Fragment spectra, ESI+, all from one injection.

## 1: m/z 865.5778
peaks = [(109.1048, 56), (139.1113, 76, "C9H15O+"), (149.1369, 58), (150.1402, 53), (172.1050, 53), (184.0729, 202, "C9H12O4+•"), (264.2756, 51), (266.2564, 71), (330.1201, 49), (338.2771, 72), (339.2924, 92), (341.3211, 48, "C25H41+"), (520.5062, 135), (522.5167, 61), (563.5292, 63), (578.3058, 53), (596.2709, 83), (602.5123, 73), (603.5337, 758, "C39H71O4+"), (604.5331, 302), (605.5459, 999, "C39H73O4+"), (606.5516, 387), (681.5601, 54, "C41H78O5P+"), (709.4991, 49, "C37H74O10P+"), (721.4847, 54, "C34H74O13P+"), (766.1916, 73), (768.5929, 69), (844.6315, 54)]
Annotation: Likely formula C45H85O13P ([M+H]+, ion C45H86O13P+). Class: Glycerophospholipids. Eluted at 470 s.

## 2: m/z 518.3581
peaks = [(82.0685, 41), (93.0741, 41), (98.9855, 83), (99.0052, 55), (109.1058, 55), (110.0965, 47, "C7H12N+"), (121.1016, 40), (135.1195, 50), (136.0166, 70), (147.1268, 46), (161.1345, 75), (180.1076, 40), (184.0737, 82, "C5H15NO4P+"), (194.1940, 48), (234.2184, 79), (262.2516, 42, "C18H32N+"), (303.3014, 107), (304.3096, 47), (346.3472, 999, "C24H44N+"), (347.3470, 179), (348.3572, 72), (353.1844, 40), (364.3539, 442), (376.3160, 48), (444.3278, 115), (500.3383, 67), (501.3559, 44), (518.3614, 182, "C27H53NO6P+ precursor")]
Annotation: A weak lead: LPE O-22:3, C27H52NO6P, [M+H]+. A better scan would help confirm this. Eluted at 472 s.

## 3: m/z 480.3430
peaks = [(101.0641, 70), (149.1302, 49), (153.1255, 60), (155.0129, 50), (163.1469, 64, "C12H19+"), (175.1512, 51), (184.0774, 89), (219.0050, 75), (226.0392, 59), (235.0991, 58), (247.2387, 48), (251.1726, 74), (267.1175, 53), (268.9745, 44), (281.0523, 43), (299.0527, 46), (308.3311, 999, "C21H42N+"), (309.3372, 245), (326.3383, 103), (327.3675, 47), (339.2898, 299, "C21H39O3+"), (340.3036, 59), (341.3024, 75, "C21H41O3+"), (355.0843, 59), (357.2308, 47), (406.3073, 66, "C21H45NO4P+"), (449.2480, 67), (463.3512, 77)]
Annotation: Ion formula probably C24H51NO6P+. Class: Glycerophospholipids. Eluted at 472 s.

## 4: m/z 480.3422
peaks = [(97.1054, 45), (98.0971, 58, "C6H12N+"), (109.0658, 44), (109.1006, 41, "C8H13+"), (113.0580, 54), (166.0605, 46), (173.0225, 51), (191.1817, 45), (195.0237, 39), (199.0609, 55), (222.7410, 57), (225.0402, 38), (227.1357, 70), (279.1438, 52), (297.0059, 54), (299.0591, 46), (308.3286, 999, "C21H42N+"), (309.3287, 230), (311.3111, 44), (326.3423, 275, "C21H44NO+"), (337.2764, 78), (339.2872, 196, "C21H39O3+"), (340.2951, 86), (341.3077, 54), (406.3026, 55), (407.3145, 74), (437.3137, 38), (462.3147, 44)]
Annotation: Ion formula probably C24H51NO6P+. Eluted at 477 s.

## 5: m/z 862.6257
peaks = [(120.0837, 72), (123.1203, 60), (125.1348, 80), (137.1322, 64, "C10H17+"), (184.0753, 821, "C12H10NO+"), (207.9975, 195), (245.2335, 60), (252.2686, 87, "C17H34N+"), (263.2314, 87), (264.2706, 130), (267.2681, 123, "C18H35O+"), (269.1249, 65), (297.2998, 70), (339.2791, 73), (474.3701, 60), (503.4052, 72, "C32H55O4+"), (510.4299, 66, "C34H56NO2+"), (520.5065, 268, "C34H66NO2+"), (521.5109, 220), (600.5438, 80, "C36H75NO3P+"), (601.5187, 461, "C39H69O4+"), (602.5203, 175), (603.5313, 960, "C39H71O4+"), (604.5396, 484, "C35H75NO4P+"), (605.5533, 999, "C42H71NO+•"), (606.5522, 155), (859.6017, 72), (860.4189, 62)]
Annotation: A weak lead: PC 42:6, C50H88NO8P, [M+H]+. A better scan would help confirm this. Eluted at 481 s.

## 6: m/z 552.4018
peaks = [(81.0718, 34), (104.1119, 157), (105.1152, 35), (120.9683, 44, "C2H2O4P+"), (125.0041, 243), (129.0993, 41), (163.1529, 35), (164.1624, 38), (165.0932, 81), (184.0738, 999, "C5H15NO4P+"), (185.0793, 95), (185.0992, 47), (211.1337, 48), (228.9745, 36), (258.1255, 56), (341.2737, 39), (357.1902, 73), (369.3339, 119, "C23H45O3+"), (376.0840, 45), (395.2131, 44), (421.3400, 40), (475.3177, 64, "C25H48O6P+"), (477.2020, 33), (485.3094, 36), (504.3472, 50), (507.4178, 33), (535.4163, 38), (552.4006, 112, "C28H59NO7P+ precursor")]
Annotation: A weak lead: LPC 20:0, C28H58NO7P, [M+H]+. Eluted at 489 s.

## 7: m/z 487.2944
peaks = [(221.1128, 65), (263.0487, 340), (264.0501, 76), (299.1455, 71), (319.1080, 999, "C17H20O4P+"), (320.1061, 109), (351.2455, 59), (375.1714, 878, "C21H28O4P+"), (376.1892, 189), (393.1861, 58), (397.1965, 63), (432.2417, 79), (452.6657, 64)]
Annotation: Tentatively CC(C)(C)c1cc2c(c(C(C)(C)C)c1)OP(=O)(O)Oc1c(cc(C(C)(C)C)cc1C(C)(C)C)C2 (C29H43O4P, [M+H]+). Eluted at 492 s.
Ranked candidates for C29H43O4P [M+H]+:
CC(C)(C)c1cc2c(c(C(C)(C)C)c1)OP(=O)(O)Oc1c(cc(C(C)(C)C)cc1C(C)(C)C)C2 55%
other 45%

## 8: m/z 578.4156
peaks = [(86.1002, 40), (98.1049, 35), (104.1087, 257), (121.1092, 54), (125.0022, 57), (129.0262, 39), (137.1406, 56), (140.0697, 53, "C7H10NO2+"), (151.1512, 48), (184.0744, 999, "C12H10NO+"), (185.0773, 119), (238.0145, 45), (250.1855, 36), (269.1273, 33), (282.2814, 48), (300.2172, 39), (321.1669, 51), (404.4205, 115), (405.4339, 43), (458.1951, 40), (502.4056, 39), (547.3989, 36), (560.4136, 42), (561.4191, 52), (575.2778, 36), (576.4188, 35), (576.4546, 36), (578.4155, 155, "C30H61NO7P+ precursor")]
Annotation: Probably LPC 22:1 or its isomer PC O-22:1, C30H60NO7P, as [M+H]+. Eluted at 493 s.

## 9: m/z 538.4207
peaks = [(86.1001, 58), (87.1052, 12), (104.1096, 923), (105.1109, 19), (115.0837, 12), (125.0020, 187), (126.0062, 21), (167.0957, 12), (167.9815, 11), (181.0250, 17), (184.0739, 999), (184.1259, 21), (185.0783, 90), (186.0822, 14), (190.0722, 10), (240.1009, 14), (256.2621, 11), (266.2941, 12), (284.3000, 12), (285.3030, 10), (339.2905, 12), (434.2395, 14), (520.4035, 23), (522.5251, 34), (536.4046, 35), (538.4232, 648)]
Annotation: The ion is C28H61NO6P+. A better scan would help confirm this. Eluted at 503 s.

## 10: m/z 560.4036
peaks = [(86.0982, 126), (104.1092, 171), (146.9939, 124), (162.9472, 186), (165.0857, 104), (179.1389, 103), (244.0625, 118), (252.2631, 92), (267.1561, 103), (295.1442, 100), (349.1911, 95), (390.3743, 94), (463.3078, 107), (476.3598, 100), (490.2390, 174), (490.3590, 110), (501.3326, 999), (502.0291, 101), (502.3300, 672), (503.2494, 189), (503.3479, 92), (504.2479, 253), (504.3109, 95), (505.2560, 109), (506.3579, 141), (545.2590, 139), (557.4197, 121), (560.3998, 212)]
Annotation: Probably LPC O-20:0, C28H60NO6P, as [M+Na]+. Eluted at 503 s.

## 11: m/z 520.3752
peaks = [(84.0838, 12), (98.9863, 24), (99.0111, 10), (125.0006, 17), (135.1249, 19), (155.0114, 88), (184.0746, 39), (196.2087, 10), (198.0538, 24), (208.2059, 10), (238.2428, 13), (279.1688, 11), (292.3054, 13), (322.3441, 12), (348.3624, 999, "C24H46N+"), (348.4259, 14), (349.3653, 202), (350.3625, 13), (366.3722, 306, "C24H48NO+"), (367.3737, 64), (373.2667, 11), (428.3277, 12), (446.3365, 101, "C24H49NO4P+"), (457.3120, 11), (502.3682, 68), (503.3639, 22), (520.3736, 75, "C27H55NO6P+ precursor")]
Annotation: Probably LPE O-22:2, C27H54NO6P, as [M+H]+. Eluted at 505 s.

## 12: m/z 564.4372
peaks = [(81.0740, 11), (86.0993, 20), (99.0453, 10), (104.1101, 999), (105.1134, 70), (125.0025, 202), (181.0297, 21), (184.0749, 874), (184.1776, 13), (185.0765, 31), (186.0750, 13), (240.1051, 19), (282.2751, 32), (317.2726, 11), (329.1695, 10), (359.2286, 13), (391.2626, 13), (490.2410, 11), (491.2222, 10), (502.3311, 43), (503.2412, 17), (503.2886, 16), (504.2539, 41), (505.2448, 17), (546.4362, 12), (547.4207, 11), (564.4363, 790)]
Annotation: Ion formula probably C30H63NO6P+. A better scan would help confirm this. Eluted at 506 s.

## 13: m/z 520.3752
peaks = [(98.9864, 16), (109.1017, 22), (123.1189, 12), (155.0100, 47, "C3H8O5P+"), (184.0768, 18), (236.2373, 11), (264.2733, 11), (348.3616, 999, "C24H46N+"), (349.3662, 202), (350.3677, 37), (366.3723, 271, "C24H48NO+"), (367.3766, 68), (446.3382, 68, "C24H49NO4P+"), (447.3367, 11), (502.3614, 62, "C27H53NO5P+"), (503.3659, 12), (520.3754, 51, "C27H55NO6P+ precursor")]
Annotation: Probably LPE O-22:2, C27H54NO6P, as [M+H]+. Eluted at 508 s.

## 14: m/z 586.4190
peaks = [(99.0466, 14), (104.1106, 198), (146.9814, 43, "C2H5NaO4P+"), (152.0378, 14), (164.9974, 21), (245.1092, 10), (246.9479, 11), (264.2689, 11), (289.1732, 12), (307.1919, 12), (344.1921, 12), (349.2256, 11), (397.2229, 12), (432.7767, 11), (483.3291, 33), (515.2782, 12), (525.3292, 35), (527.3475, 999, "C27H53NaO6P+"), (527.4175, 26), (528.3503, 264), (529.3544, 30), (586.4169, 162, "C30H62NNaO6P+ precursor")]
Annotation: A weak lead: LPC O-22:1, C30H62NO6P, [M+Na]+. A better scan would help confirm this. Eluted at 508 s.

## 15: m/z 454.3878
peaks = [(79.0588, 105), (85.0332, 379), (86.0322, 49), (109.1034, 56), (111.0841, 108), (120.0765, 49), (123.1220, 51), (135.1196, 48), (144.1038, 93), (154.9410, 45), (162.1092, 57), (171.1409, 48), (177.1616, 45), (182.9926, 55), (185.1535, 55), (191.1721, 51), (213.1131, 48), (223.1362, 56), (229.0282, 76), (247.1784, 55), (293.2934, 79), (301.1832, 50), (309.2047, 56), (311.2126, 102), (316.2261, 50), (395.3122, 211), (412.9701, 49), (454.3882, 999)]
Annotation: The ion is C27H52NO4+. Eluted at 510 s.

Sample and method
Source: Homo sapiens
Mass spectrometer: maXis
Sample: clinical group: cystic fibrosis; extract: ethyl acetate and methanol; material: sputum; method: Bruker maXis Impact II, C18 reversed-phase LC-MS/MS
Data set: Longitudinal CF Sputum Samples
Tags: Cystic Fibrosis
